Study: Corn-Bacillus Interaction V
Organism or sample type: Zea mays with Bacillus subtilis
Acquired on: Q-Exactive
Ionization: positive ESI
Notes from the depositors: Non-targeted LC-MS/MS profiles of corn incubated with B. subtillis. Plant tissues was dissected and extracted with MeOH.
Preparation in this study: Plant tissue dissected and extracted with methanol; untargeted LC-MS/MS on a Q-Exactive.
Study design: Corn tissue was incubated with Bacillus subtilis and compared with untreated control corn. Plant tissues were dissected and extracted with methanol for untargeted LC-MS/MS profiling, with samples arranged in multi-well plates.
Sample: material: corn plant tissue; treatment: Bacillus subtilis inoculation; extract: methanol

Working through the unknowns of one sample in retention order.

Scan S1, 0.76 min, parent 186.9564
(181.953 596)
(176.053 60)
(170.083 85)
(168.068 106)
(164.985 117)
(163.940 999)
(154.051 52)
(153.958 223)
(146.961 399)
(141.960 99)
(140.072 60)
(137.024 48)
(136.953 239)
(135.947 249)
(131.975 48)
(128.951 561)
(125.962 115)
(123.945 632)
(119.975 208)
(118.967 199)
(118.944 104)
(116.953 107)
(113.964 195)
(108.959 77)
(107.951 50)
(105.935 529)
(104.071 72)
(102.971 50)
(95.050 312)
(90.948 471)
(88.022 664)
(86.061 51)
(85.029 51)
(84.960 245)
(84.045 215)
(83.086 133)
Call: Likely inorganic or metal-containing ion.

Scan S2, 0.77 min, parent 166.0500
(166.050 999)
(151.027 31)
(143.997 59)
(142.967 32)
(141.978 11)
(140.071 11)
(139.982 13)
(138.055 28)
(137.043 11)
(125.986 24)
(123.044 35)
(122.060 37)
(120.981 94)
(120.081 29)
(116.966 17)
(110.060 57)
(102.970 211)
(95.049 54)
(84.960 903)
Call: Reads as calcium adduct ion (CaC2H12N3O3+).

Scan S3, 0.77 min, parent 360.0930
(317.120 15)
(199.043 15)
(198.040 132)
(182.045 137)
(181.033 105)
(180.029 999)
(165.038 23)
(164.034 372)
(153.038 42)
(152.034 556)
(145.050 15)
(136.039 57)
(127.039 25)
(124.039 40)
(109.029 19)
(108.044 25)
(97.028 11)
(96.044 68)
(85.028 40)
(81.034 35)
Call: Tentatively TRIBOA-glucoside, O=C1C(OC2OC(CO)C(O)C(O)C2O)Oc2cc(O)ccc2N1O or a related isomer (C14H17NO10, [M+H]+).
Ranked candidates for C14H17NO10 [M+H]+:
TRIBOA-glucoside, O=C1C(OC2OC(CO)C(O)C(O)C2O)Oc2cc(O)ccc2N1O: 54%
not listed: 46%
Annotated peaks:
198.040 C8H8NO5+
182.045 C8H8NO4+
180.029 C8H6NO4+
164.034 C8H6NO3+
152.034 C7H6NO3+
136.039 C7H6NO2+
96.044 C5H6NO+
85.028 C4H5O2+

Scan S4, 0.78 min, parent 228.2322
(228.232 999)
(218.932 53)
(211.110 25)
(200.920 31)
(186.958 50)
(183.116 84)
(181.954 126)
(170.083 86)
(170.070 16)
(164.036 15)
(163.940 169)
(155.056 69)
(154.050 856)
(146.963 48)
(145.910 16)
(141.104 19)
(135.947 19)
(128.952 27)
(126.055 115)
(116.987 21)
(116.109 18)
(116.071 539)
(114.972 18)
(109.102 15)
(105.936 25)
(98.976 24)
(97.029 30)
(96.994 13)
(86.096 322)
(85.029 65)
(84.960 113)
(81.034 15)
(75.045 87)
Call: Tentative composition C14H30NO+. Much of the strong signal is not assigned to this ion.

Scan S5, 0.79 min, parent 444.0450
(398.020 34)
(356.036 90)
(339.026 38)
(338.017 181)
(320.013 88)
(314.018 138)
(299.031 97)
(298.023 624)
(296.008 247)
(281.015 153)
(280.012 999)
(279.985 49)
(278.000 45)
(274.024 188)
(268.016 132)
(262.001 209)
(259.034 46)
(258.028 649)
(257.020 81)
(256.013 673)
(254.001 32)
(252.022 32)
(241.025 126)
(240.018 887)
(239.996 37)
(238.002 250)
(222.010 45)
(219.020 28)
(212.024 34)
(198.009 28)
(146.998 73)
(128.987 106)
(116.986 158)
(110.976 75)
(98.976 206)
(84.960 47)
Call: Likely metal adduct ion.

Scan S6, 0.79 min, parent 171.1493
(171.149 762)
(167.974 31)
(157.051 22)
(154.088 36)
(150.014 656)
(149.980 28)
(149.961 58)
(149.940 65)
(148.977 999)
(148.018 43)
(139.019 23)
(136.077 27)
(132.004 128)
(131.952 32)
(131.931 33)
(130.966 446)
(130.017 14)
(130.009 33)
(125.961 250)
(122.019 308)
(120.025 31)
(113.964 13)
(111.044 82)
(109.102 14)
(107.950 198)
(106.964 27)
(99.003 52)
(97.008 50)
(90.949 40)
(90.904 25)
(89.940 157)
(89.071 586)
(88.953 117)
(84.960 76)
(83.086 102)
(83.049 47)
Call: Tentative composition C9H19N2O+. A better scan would help confirm this. Much of the strong signal is not assigned to this ion.

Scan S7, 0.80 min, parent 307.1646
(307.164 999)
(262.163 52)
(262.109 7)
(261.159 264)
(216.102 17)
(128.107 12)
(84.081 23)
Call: Tentative composition C16H23N2O4+. A better scan would help confirm this.
Annotated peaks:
307.164 C16H23N2O4+ precursor
261.159 C15H21N2O2+
216.102 C13H14NO2+
128.107 C7H14NO+
84.081 C5H10N+

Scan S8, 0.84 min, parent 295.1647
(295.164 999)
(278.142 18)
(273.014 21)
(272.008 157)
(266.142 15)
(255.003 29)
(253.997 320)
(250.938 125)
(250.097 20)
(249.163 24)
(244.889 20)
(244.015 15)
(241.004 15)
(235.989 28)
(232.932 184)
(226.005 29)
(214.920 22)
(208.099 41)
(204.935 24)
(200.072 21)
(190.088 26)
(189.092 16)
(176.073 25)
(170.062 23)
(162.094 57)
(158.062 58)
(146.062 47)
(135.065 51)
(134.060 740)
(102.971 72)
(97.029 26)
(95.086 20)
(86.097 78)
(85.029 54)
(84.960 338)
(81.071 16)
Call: Tentative composition C15H23N2O4+. A better scan would help confirm this.

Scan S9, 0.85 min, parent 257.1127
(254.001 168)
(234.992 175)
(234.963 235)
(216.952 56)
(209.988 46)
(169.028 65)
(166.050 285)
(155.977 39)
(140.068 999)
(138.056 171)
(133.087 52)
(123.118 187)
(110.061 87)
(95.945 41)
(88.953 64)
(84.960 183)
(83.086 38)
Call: Tentative composition C11H17N2O5+. A better scan would help confirm this. Much of the strong signal is not assigned to this ion.

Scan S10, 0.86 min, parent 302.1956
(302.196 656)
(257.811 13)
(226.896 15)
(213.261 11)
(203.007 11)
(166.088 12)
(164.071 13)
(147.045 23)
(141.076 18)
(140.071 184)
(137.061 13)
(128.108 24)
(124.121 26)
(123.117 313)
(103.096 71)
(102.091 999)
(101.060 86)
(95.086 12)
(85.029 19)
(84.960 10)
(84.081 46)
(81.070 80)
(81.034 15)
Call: [M+H]+ of C15H27NO5; best candidate, uncertain: CC1(C)CC(OC(=O)CCC(=O)O)CC(C)(C)N1CCO.
Ranked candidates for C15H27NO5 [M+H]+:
CC1(C)CC(OC(=O)CCC(=O)O)CC(C)(C)N1CCO: 64%
CC1(C)CC(O)CC(C)(C)N1CCOC(=O)CCC(=O)O: 5%
CCON1C(C)(C)CC(OC(=O)CCC(=O)O)CC1(C)C: 4%
CC(O)N1C(C)(C)CC(OC(=O)CCC(=O)O)CC1(C)C: 3%
not listed: 24%
Annotated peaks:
302.196 C15H28NO5+ precursor
140.071 C7H10NO2+
123.117 C9H15+
102.091 C5H12NO+
101.060 C5H9O2+
84.081 C5H10N+
81.070 C6H9+

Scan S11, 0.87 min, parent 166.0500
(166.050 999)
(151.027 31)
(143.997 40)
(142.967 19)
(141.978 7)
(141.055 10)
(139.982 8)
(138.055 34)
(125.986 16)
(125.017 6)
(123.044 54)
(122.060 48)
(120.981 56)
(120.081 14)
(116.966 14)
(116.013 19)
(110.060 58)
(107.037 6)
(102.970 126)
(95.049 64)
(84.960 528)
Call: The ion is C8H8NO3+. Possibly formed in the source.

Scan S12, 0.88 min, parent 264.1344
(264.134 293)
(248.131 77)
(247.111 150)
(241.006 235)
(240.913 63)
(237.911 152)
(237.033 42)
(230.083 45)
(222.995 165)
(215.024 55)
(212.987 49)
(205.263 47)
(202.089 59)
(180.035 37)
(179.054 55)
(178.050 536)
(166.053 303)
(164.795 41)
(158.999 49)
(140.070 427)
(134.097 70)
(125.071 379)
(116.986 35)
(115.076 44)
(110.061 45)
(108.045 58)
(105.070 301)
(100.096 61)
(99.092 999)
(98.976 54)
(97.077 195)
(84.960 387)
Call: Likely formula C13H17N3O3 ([M+H]+, ion C13H18N3O3+).
Annotated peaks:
264.134 C13H18N3O3+ precursor
178.050 C9H8NO3+
166.053 C11H6N2+•
140.070 C7H10NO2+
134.097 C9H12N+
125.071 C6H9N2O+
115.076 C6H11O2+
110.061 C6H8NO+
108.045 C6H6NO+
105.070 C8H9+
99.092 C5H11N2+
97.077 C5H9N2+

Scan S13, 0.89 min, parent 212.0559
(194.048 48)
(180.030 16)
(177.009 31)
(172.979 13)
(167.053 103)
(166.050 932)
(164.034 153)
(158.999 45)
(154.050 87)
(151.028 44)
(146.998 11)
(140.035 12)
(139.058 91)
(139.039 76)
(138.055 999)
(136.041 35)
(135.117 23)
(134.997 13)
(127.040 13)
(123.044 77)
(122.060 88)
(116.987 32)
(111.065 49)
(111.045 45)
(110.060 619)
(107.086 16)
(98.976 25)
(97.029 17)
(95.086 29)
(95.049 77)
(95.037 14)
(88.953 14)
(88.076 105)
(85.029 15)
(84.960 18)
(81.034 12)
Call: [M+H]+ of C9H9NO5, probably DIMBOA, COc1ccc2c(c1)OC(O)C(=O)N2O.
Ranked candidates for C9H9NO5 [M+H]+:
DIMBOA, COc1ccc2c(c1)OC(O)C(=O)N2O: 78%
not listed: 22%
Annotated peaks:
166.050 C8H8NO3+
164.034 C8H6NO3+
154.050 C7H8NO3+
139.039 C7H7O3+
138.055 C7H8NO2+
123.044 C7H7O2+
122.060 C7H8NO+
111.045 C6H7O2+
110.060 C6H8NO+
95.049 C6H7O+

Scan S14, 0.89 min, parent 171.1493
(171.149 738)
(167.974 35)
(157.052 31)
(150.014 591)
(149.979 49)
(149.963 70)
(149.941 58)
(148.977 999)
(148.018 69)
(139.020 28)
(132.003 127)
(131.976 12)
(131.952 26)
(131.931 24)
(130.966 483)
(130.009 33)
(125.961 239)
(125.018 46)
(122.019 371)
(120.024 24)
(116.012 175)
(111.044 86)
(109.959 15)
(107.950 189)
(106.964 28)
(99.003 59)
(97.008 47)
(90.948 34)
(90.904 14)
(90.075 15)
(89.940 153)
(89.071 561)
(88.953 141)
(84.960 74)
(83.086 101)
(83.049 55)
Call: Tentative composition C9H19N2O+. A better scan would help confirm this. Much of the strong signal is not assigned to this ion.

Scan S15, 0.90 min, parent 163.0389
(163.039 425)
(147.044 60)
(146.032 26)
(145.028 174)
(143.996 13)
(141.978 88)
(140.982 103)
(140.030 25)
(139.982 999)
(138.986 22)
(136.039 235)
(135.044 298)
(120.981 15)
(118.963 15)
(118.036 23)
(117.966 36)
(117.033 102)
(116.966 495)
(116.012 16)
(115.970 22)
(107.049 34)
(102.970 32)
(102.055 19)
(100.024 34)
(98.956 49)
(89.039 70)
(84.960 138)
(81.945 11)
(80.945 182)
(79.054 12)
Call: Tentative composition C9H7O3+. Much of the strong signal is not assigned to this ion.

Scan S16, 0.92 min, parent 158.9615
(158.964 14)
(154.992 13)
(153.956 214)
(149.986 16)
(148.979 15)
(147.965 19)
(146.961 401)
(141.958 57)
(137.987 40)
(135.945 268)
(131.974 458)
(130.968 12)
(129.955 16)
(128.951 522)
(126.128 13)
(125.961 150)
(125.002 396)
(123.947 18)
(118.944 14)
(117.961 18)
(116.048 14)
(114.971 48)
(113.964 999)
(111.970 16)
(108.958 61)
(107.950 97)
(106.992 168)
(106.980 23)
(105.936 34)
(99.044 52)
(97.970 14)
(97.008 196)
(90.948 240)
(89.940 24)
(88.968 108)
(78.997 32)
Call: Likely inorganic or metal-containing ion.
